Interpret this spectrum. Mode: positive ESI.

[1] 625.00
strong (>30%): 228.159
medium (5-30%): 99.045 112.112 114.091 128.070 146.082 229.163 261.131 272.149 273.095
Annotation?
Likely inorganic or metal-containing ion. A better scan would help confirm this. Observed at 2.7 min.

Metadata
Source given for the study: cover crops
Preparation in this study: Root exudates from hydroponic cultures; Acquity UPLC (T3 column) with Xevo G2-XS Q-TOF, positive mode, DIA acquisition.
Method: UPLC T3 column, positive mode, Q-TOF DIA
Setting: hydroponic
Material: root exudate
Project: CoverCrop RootExudates LCMS/MS DIA
